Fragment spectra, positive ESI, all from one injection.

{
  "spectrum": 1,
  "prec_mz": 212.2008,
  "peaks": {"70.0658": [15, "C4H8N+"],"83.0862": [31, "C6H11+"],"86.0970": [19, "C5H12N+"],"87.1004": 10,"95.0859": [12, "C7H11+"],"97.1017": [34, "C7H13+"],"153.0745": 16,"170.1542": [30, "C10H20NO+ (C3H6 lost)"],"170.1904": [100, "C11H24N+ (C2H2O lost)"],"212.2004": [54, "precursor"]}
}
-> Likely formula C13H25NO ([M+H]+, ion C13H26NO+). Retention time: 2.5 min.
Possible structures for C13H25NO [M+H]+ (probability): 0.15 N-undec-10-enylacetamide, C=CCCCCCCCCCNC(C)=O; 0.85 none of these

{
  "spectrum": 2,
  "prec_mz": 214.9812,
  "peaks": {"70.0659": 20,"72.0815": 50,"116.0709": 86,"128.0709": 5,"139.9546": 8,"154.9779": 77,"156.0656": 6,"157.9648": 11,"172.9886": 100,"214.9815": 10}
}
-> No formula scored well. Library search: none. Retention time: 2.5 min.

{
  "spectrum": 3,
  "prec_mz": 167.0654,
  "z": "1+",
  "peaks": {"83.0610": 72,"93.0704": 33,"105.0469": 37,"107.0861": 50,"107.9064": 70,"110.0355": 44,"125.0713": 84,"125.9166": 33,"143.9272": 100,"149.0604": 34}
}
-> By mass alone: 107.0861 C8H11+, 93.0704 C7H9+, 83.0610 C4H7N2+. No formula scored well. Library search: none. Retention time: 2.5 min.

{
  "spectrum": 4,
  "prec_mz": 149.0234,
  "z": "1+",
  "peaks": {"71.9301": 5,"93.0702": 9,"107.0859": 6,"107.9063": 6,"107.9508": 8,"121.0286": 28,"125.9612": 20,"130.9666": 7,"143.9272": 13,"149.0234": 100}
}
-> Ion formula C8H5O3+; adduct and structure open. Retention time: 2.6 min.

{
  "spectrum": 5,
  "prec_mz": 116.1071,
  "peaks": {"70.0658": [50, "C4H8N+ (C2H6O lost)"],"71.0499": 3,"74.0607": [5, "C3H8NO+ (C3H6 lost)"],"74.9316": 4,"75.0267": 21,"81.0009": 2,"84.0814": [26, "C5H10N+ (CH4O lost)"],"88.0762": [51, "C4H10NO+ (C2H4 lost)"],"93.0371": 100,"116.1073": [20, "precursor"]}
}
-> Ion formula probably C6H14NO+. Retention time: 2.6 min.

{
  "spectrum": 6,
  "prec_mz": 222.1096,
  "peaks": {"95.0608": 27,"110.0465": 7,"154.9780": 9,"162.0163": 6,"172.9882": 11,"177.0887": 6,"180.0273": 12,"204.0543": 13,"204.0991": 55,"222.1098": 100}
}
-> Mass differences fit H2O to 204.0991, CH3NO to 177.0887. No formula scored well. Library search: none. Retention time: 2.6 min.

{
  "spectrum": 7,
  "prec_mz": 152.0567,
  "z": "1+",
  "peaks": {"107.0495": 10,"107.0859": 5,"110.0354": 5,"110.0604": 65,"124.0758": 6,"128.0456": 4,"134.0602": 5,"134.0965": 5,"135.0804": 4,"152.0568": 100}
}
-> By mass alone: 110.0604 C6H8NO+, 110.0354 C4H4N3O+, 107.0495 C7H7O+. No formula scored well. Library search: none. Retention time: 2.6 min.

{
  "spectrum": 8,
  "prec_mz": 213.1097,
  "peaks": {"72.0814": 2,"86.0970": 2,"88.0762": 3,"127.0729": 26,"139.0728": 100,"151.0724": 3,"153.0883": 9,"171.1935": 4,"195.0991": [32, "C7H11N6O+ (H2O lost)"],"213.1093": [50, "precursor"]}
}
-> Likely formula C7H12N6O2 ([M+H]+, ion C7H13N6O2+). Retention time: 2.6 min.

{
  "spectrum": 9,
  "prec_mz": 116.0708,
  "peaks": {"70.0658": [44, "C4H8N+ (CH2O2 lost)"],"75.0267": 7,"84.0814": 8,"88.0763": [100, "C4H10NO+ (CO lost)"],"93.0372": 31,"116.0709": [35, "precursor"]}
}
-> Likely formula C5H9NO2 ([M+H]+, ion C5H10NO2+). Retention time: 2.6 min.

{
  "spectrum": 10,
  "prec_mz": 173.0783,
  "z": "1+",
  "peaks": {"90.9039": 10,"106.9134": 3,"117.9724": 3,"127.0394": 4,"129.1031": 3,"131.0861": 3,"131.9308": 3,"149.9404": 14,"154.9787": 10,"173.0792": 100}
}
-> By mass alone: 127.0394 C6H7O3+. No formula scored well. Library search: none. Retention time: 2.7 min.

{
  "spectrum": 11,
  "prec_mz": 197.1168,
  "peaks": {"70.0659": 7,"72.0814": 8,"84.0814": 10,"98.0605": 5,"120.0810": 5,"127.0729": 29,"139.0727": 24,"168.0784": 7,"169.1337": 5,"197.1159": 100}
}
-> By mass alone: 120.0810 C8H10N+, 72.0814 C4H10N+. Commonly read as 120.0810 (phenylalanine immonium), though other structures fit. No formula scored well. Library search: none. Retention time: 2.7 min.

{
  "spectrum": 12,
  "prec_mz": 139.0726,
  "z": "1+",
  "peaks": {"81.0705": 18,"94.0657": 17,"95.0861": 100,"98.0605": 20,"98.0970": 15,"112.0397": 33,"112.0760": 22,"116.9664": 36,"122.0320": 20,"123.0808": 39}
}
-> By mass alone: 98.0605 C5H8NO+, 94.0657 C6H8N+. No formula scored well. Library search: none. Retention time: 2.7 min.

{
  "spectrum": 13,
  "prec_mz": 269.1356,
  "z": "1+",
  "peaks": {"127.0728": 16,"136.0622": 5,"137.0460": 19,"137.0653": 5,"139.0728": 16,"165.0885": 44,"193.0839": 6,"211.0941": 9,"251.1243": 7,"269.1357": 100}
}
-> By mass alone: 137.0460 C5H5N4O+, 136.0622 C5H6N5+. No formula scored well. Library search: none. Retention time: 2.7 min.

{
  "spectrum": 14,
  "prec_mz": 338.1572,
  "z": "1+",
  "peaks": {"86.0607": [7, "C4H8NO+"],"97.0287": [4, "C5H5O2+"],"98.0606": 3,"100.0763": 3,"127.0728": 4,"128.0707": [11, "C6H10NO2+"],"150.0776": [100, "C6H8N5+"],"192.0882": [7, "C8H10N5O+"],"338.1571": [16, "precursor"]}
}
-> Likely formula C13H19N7O4 ([M+H]+, ion C13H20N7O4+). Retention time: 2.7 min.

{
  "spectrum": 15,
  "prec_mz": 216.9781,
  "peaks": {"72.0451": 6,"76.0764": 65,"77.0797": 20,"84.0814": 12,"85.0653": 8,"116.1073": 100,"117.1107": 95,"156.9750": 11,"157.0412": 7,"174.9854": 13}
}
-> No formula scored well. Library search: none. Retention time: 2.7 min.

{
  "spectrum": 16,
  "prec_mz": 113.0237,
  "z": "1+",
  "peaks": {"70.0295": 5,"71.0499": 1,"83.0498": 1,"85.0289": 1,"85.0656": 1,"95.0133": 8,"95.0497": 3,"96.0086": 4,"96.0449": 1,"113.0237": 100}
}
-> [M+H]+ of C5H4O3, probably 2-Furoic acid, O=C(O)c1ccco1. Retention time: 2.7 min.

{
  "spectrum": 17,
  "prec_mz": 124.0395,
  "peaks": {"79.0550": 1,"80.0501": [6, "C5H6N+ (CO2 lost)"],"80.0580": 1,"81.0706": 1,"82.0658": 1,"82.0736": 1,"96.0449": [14, "C5H6NO+ (CO lost)"],"96.0813": 3,"112.0398": 4,"124.0396": [100, "precursor"]}
}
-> Ion formula C6H6NO2+; adduct and structure open. This scan alone may not settle the call. Retention time: 2.8 min.
Possible structures for C6H5NO2 [M+H]+ (probability): 0.37 nicotinic acid, O=C(O)c1cccnc1; 0.04 Isonicotinic acid, O=C(O)c1ccncc1; 0.59 none of these

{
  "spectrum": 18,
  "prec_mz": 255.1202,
  "peaks": {"111.0443": 6,"127.0729": 58,"139.0727": 100,"153.0884": 22,"165.0886": [8, "C6H9N6+ (C3H6O3 lost)"],"191.1039": [16, "C8H11N6+ (CH2O2 + H2O lost)"],"209.1144": [8, "C8H13N6O+ (CH2O2 lost)"],"210.0797": 12,"237.1095": [17, "C9H13N6O2+ (H2O lost)"],"255.1199": [74, "precursor"]}
}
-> Ion formula probably C9H15N6O3+. Retention time: 2.8 min.

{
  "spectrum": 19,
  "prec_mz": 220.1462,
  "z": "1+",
  "peaks": {"80.0268": [29, "C2H7ClN+"],"81.0705": 4,"85.0654": [9, "C5H9O+"],"120.0577": [100, "C5H11ClN+"],"123.1170": [8, "C9H15+ (C2H8ClNO lost)"],"164.0837": [5, "C7H15ClNO+ (C4H8 lost)"],"220.1463": [83, "precursor"]}
}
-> Likely formula C11H22ClNO ([M+H]+, ion C11H23ClNO+). Retention time: 2.8 min.
Possible structures for C11H22ClNO [M+H]+ (probability): 0.18 CC1(C)CC(O)CC(C)(C)N1CCCl (in silico); 0.82 none of these

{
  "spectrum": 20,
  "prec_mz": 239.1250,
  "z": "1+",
  "peaks": {"95.0496": [15, "C6H7O+"],"113.0599": [4, "C6H9O2+"],"127.0729": [65, "C5H12NaO2+"],"139.0728": [100, "C6H12NaO2+"],"153.0883": [10, "C7H14NaO2+ (C4H6O2 lost)"],"179.1054": [5, "C9H16NaO2+ (C2H4O2 lost)"],"181.0834": [9, "C8H14NaO3+ (C3H6O lost)"],"203.1044": 5,"221.1146": [40, "C11H18NaO3+ (H2O lost)"],"239.1249": [89, "precursor"]}
}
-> Ion formula probably C11H20NaO4+. The call may need more than this one scan. Retention time: 2.8 min.

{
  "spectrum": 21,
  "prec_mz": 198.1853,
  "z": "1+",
  "peaks": {"71.0860": [5, "C5H11+"],"72.0453": [8, "C3H6NO+"],"72.0813": [4, "C4H10N+"],"83.0861": [64, "C6H11+"],"86.0606": [10, "C4H8NO+"],"97.1016": [23, "C7H13+"],"100.0761": [4, "C5H10NO+ (C7H14 lost)"],"139.0731": 5,"156.1748": [100, "C10H22N+ (C2H2O lost)"],"198.1852": [60, "precursor"]}
}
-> Likely formula C12H23NO ([M+H]+, ion C12H24NO+). Retention time: 2.8 min.

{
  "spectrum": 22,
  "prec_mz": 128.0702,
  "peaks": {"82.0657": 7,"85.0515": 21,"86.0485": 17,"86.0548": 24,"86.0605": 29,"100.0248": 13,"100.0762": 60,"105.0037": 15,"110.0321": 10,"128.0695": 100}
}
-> Mass differences fit CO to 100.0762, C2H2O to 86.0605, CH2O2 to 82.0657. By mass alone: 100.0762 C5H10NO+, 86.0605 C4H8NO+, 82.0657 C5H8N+. No formula scored well. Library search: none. Retention time: 2.8 min.

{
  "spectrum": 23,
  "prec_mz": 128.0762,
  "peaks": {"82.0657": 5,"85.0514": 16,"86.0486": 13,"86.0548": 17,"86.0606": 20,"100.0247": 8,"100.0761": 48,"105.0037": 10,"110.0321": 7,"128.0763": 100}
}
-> No formula scored well. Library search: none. Retention time: 2.8 min.

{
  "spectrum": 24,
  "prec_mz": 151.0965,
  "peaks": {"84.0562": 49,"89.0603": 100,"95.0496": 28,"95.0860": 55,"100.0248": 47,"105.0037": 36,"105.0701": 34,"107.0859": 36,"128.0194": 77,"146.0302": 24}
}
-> [M+H]+ of C6H14O4; best candidate, uncertain: Triethylene glycol, OCCOCCOCCO. Retention time: 2.8 min.

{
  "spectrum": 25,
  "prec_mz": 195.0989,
  "peaks": {"70.0659": [6, "C4H8N+"],"125.0712": 11,"127.0729": 5,"133.0283": 5,"135.0441": 12,"136.0475": 25,"139.0727": 99,"167.1041": [8, "C6H11N6+ (CO lost)"],"177.0888": [8, "C7H9N6+ (H2O lost)"],"195.0990": [100, "precursor"]}
}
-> Ion formula probably C7H11N6O+. This ion alone may not settle the call. Retention time: 2.9 min.

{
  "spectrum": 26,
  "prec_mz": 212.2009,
  "peaks": {"70.0658": [16, "C4H8N+"],"83.0862": [29, "C6H11+"],"86.0969": [17, "C5H12N+"],"87.1002": 13,"95.0860": [14, "C7H11+"],"97.1017": [36, "C7H13+"],"149.1330": [11, "C11H17+ (C2H9NO lost)"],"170.1538": [34, "C10H20NO+ (C3H6 lost)"],"170.1904": [100, "C11H24N+ (C2H2O lost)"],"212.2007": [53, "precursor"]}
}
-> Likely formula C13H25NO ([M+H]+, ion C13H26NO+). Retention time: 2.9 min.
Possible structures for C13H25NO [M+H]+ (probability): 0.15 N-undec-10-enylacetamide, C=CCCCCCCCCCNC(C)=O; 0.85 none of these

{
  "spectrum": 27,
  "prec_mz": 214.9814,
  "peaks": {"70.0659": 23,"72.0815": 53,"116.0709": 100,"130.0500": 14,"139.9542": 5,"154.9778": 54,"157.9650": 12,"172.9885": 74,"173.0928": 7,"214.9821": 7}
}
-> No formula scored well. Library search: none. Retention time: 2.9 min.

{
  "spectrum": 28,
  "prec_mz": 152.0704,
  "peaks": {"106.0657": [7, "C7H8N+ (CH2O2 lost)"],"107.0495": [25, "C7H7O+ (CH3NO lost)"],"107.0858": 7,"109.1015": 9,"110.0352": 23,"110.0604": [100, "C6H8NO+ (C2H2O lost)"],"124.0759": [42, "C7H10NO+ (CO lost)"],"128.0456": 22,"135.0304": 14,"135.0801": 8}
}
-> Likely Acetaminophen, CC(=O)Nc1ccc(O)cc1 or a close isomer (C8H9NO2, [M+H]+). Retention time: 2.9 min.
Possible structures for C8H9NO2 [M+H]+ (probability): 0.35 Acetaminophen, CC(=O)Nc1ccc(O)cc1; 0.65 none of these

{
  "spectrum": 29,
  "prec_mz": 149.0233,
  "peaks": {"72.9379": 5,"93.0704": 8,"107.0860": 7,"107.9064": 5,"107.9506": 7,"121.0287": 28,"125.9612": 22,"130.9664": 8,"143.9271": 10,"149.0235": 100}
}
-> Ion formula C8H5O3+; adduct and structure open. Retention time: 3.0 min.

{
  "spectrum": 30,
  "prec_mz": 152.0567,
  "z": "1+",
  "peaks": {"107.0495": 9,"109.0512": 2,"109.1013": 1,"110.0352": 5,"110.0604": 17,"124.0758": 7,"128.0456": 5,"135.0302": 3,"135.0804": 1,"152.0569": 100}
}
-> Ion formula C5H6N5O+; adduct and structure open. Retention time: 3.0 min.

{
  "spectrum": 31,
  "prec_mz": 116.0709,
  "peaks": {"70.0658": [50, "C4H8N+ (CH2O2 lost)"],"74.0608": [5, "C3H8NO+ (C2H2O lost)"],"75.0267": 11,"88.0763": [100, "C4H10NO+ (CO lost)"],"93.0372": 51,"116.0709": [43, "precursor"]}
}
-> Likely formula C5H9NO2 ([M+H]+, ion C5H10NO2+). Retention time: 3.0 min.

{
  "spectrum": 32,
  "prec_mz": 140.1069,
  "peaks": {"81.0341": [15, "C5H5O+ (C3H9N lost)"],"81.0705": [15, "C6H9+ (C2H5NO lost)"],"95.0860": [100, "C7H11+ (CH3NO lost)"],"98.0605": [22, "C5H8NO+ (C3H6 lost)"],"112.0399": 15,"112.0761": [26, "C6H10NO+ (C2H4 lost)"],"116.9662": 31,"122.0319": 18,"123.0807": [39, "C8H11O+ (NH3 lost)"],"140.1069": [70, "precursor"]}
}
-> Likely formula C8H13NO ([M+H]+, ion C8H14NO+). Retention time: 3.1 min.

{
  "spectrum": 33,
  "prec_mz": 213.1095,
  "peaks": {"86.0969": 3,"87.0445": 3,"88.0761": 3,"113.0001": 8,"127.0728": 26,"139.0727": 100,"171.1945": 4,"181.0832": [22, "C6H9N6O+ (CH4O lost)"],"195.0987": 3,"213.1093": [59, "precursor"]}
}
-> Likely formula C7H12N6O2 ([M+H]+, ion C7H13N6O2+). Retention time: 3.1 min.

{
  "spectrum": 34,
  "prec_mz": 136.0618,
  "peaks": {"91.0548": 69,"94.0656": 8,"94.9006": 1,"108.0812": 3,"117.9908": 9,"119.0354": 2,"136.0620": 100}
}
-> Ion formula C5H6N5+; adduct and structure open. Retention time: 3.1 min.

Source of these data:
Species named by the depositors: Streptomyces
Instrument: Q Exactive
Run details: extract: methanol
Data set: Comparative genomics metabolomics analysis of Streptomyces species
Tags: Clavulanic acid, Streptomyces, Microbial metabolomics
